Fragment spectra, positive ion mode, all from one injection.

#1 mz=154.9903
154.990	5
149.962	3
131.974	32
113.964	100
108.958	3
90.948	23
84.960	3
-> Likely inorganic or metal-containing ion. tR 13.1 min.

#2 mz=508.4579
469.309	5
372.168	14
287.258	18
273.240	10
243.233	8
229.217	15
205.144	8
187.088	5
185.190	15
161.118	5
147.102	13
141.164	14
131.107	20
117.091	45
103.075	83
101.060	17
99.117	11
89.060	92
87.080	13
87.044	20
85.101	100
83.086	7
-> Best ion formula, uncertain: C28H62NO6+. This scan alone may not settle the call. tR 12.9 min.
Possible structures for C28H58O6 [M+NH4]+ (probability): 2-[2-[2-[2-(2-octadecoxyethoxy)ethoxy]ethoxy]ethoxy]ethanol, CCCCCCCCCCCCCCCCCCOCCOCCOCCOCCOCCO (30%) | not listed (70%)
Peaks: 83.086: C6H11+ | 85.101: C6H13+ | 87.044: C4H7O2+ | 87.080: C5H11O+ | 99.117: C7H15+ | 101.060: C5H9O2+ | 103.075: C5H11O2+ | 117.091: C6H13O2+ | 131.107: C7H15O2+ | 141.164: C10H21+ | 147.102: C7H15O3+ | 161.118: C8H17O3+ | 185.190: C12H25O+ | 205.144: C10H21O4+ | 229.217: C14H29O2+ | 243.233: C15H31O2+

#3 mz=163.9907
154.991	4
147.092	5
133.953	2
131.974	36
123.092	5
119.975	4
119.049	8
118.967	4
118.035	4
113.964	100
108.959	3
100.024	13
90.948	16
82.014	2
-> Likely inorganic or metal-containing ion. tR 13.1 min.

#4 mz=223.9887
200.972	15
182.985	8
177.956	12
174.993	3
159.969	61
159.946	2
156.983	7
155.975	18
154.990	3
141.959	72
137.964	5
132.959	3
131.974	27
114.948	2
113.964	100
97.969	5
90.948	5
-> Likely inorganic or metal-containing ion. tR 13.1 min.

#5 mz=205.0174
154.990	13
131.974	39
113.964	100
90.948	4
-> Likely inorganic or metal-containing ion. tR 13.1 min.

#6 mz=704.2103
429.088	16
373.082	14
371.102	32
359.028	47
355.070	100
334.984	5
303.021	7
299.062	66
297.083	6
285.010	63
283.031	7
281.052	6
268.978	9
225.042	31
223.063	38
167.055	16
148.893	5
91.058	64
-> Likely siloxane background ion. tR 12.9 min.

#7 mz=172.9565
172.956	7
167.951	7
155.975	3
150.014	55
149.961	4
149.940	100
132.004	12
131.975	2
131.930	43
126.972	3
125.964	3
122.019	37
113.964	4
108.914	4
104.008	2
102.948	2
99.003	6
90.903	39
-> Likely iron adduct ion: FeC4H6N2Cl+. tR 13.2 min.

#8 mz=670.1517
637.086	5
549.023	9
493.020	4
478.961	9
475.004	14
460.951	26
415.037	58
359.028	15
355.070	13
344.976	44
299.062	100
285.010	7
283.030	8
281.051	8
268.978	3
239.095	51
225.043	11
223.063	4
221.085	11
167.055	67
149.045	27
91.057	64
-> Likely siloxane background ion. tR 12.5 min.

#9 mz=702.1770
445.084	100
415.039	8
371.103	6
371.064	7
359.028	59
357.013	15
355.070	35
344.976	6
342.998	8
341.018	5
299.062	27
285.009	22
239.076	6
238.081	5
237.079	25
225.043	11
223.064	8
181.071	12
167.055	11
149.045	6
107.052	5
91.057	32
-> Likely siloxane background ion. tR 12.5 min.

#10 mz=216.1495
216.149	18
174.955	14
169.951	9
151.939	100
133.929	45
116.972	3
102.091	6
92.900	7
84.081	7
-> By mass alone: 84.081 C5H10N+. tR 13.1 min.

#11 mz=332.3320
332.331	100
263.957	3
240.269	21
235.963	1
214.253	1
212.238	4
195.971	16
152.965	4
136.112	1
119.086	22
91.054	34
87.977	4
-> Tentatively Benzyl-dimethyl-tetradecylammonium, CCCCCCCCCCCCCC[N+](C)(C)Cc1ccccc1 or a related isomer (C23H42N, [M]+). tR 13.1 min.
Possible structures for C23H42N [M]+ (probability): Benzyl-dimethyl-tetradecylammonium, CCCCCCCCCCCCCC[N+](C)(C)Cc1ccccc1 (54%) | not listed (46%)
Peaks: 91.054: C7H7+ | 119.086: C9H11+ | 212.238: C14H30N+ | 240.269: C16H34N+ loss of C7H8 | 332.331: precursor

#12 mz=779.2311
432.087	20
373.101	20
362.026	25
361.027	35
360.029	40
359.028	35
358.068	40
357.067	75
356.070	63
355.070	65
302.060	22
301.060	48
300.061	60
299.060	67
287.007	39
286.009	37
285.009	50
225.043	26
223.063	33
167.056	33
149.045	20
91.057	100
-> By mass alone: 149.045 C5H9O5+. tR 12.7 min.

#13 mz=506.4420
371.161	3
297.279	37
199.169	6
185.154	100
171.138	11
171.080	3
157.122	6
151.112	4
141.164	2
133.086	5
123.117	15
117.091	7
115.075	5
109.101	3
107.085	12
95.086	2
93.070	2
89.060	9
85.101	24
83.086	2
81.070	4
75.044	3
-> Ion C28H60NO6+, likely [M+NH4]+ of C28H56O6; structure open. This scan alone may not settle the call. tR 12.6 min.
Possible structures for C28H56O6 [M+NH4]+ (probability): CCCCCCCCCCCOCCOCCOCCOCCOC(=O)CCCCCCCC (in silico) (13%) | not listed (87%)
Peaks: 81.070: C6H9+ | 85.101: C6H13+ | 107.085: C8H11+ | 115.075: C6H11O2+ | 117.091: C6H13O2+ | 123.117: C9H15+ | 157.122: C9H17O2+ | 171.138: C10H19O2+ | 185.154: C11H21O2+ | 199.169: C12H23O2+

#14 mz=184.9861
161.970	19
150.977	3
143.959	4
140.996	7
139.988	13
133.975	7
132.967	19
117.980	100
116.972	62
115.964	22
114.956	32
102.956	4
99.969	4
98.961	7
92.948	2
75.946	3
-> Likely inorganic or metal-containing ion. tR 13.1 min.

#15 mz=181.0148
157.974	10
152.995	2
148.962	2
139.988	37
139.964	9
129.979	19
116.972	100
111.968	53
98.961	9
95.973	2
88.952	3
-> Likely inorganic or metal-containing ion. tR 13.1 min.

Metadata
Source given for the study: environmental samples
Mass spectrometer: Q Exactive
Preparation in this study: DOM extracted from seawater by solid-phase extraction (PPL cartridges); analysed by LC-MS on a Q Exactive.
Sample: method: Q Exactive LC-MS; setting: coral reef; extract: solid-phase extraction (PPL); material: coral reef seawater dissolved organic matter
Study: DOM - Curacao Coral Reef
MassIVE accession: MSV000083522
